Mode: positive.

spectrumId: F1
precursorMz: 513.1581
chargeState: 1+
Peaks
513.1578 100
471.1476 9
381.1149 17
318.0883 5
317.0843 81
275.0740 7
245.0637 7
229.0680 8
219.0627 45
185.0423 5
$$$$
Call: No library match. Formula: undetermined. Observed at 1.8 min.

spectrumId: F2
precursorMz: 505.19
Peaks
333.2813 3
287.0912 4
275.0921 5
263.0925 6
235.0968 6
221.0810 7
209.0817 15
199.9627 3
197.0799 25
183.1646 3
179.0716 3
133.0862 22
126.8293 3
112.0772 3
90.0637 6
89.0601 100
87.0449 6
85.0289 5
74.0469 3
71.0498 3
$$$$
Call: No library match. Formula: undetermined. Small ions: 89.0601 C4H9O2+, 87.0449 C4H7O2+. Often a marker: 89.0601 (polyethylene glycol unit); isomers are possible. Observed at 1.8 min.

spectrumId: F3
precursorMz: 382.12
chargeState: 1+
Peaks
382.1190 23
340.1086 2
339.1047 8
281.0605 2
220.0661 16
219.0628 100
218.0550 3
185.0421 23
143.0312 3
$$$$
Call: Ion C16H22NaO9+, likely [M+Na]+ of C16H22O9; structure open. The selected precursor is its M+1 isotope peak. Estimated probability 0.85. Observed at 1.9 min.

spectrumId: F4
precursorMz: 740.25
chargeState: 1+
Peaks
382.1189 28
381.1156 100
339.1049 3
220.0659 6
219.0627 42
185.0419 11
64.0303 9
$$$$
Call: Tentative composition C32H44NaO18+. The selected precursor is its M+1 isotope peak. Estimated probability 0.70. Observed at 1.9 min.

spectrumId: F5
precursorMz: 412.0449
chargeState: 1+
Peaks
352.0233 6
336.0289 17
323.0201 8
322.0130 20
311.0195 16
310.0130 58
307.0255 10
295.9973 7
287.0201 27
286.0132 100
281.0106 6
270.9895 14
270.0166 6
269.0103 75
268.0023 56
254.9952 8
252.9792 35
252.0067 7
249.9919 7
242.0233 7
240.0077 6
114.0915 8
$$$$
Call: Likely metal adduct ion. Estimated probability 0.51. Observed at 1.9 min.

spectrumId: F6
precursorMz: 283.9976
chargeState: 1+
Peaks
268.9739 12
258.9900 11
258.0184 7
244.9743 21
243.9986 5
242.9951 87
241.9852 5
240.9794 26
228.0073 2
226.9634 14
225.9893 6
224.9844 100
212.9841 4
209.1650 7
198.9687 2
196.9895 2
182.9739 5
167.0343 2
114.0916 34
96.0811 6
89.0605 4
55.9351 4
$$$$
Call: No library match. Formula: undetermined. Observed at 2.0 min.

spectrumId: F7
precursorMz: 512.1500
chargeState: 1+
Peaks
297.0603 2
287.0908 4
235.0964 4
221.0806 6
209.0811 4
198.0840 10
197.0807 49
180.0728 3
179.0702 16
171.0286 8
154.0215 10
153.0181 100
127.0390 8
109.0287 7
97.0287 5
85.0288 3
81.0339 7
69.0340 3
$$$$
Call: Tentative composition C23H27O13+. The selected precursor is its M+1 isotope peak. Estimated probability 0.75. Observed at 2.2 min.

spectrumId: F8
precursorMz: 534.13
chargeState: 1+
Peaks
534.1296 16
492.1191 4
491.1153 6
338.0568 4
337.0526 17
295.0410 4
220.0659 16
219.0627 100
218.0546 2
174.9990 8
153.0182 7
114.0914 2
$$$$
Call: The ion is C23H26NaO13+. The selected precursor is its M+1 isotope peak. Estimated probability 0.96. Observed at 2.2 min.

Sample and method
Sample origin: Euphorbiaceae
MS platform: Q-Exactive Plus
Preparation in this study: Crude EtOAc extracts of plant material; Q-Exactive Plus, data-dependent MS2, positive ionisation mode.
Sample metadata: method: Q-Exactive Plus, ddMS2, positive mode; material: plant crude extract; extract: ethyl acetate; setting: New Caledonia
Study: New Caledonian Euphorbiaceae part1
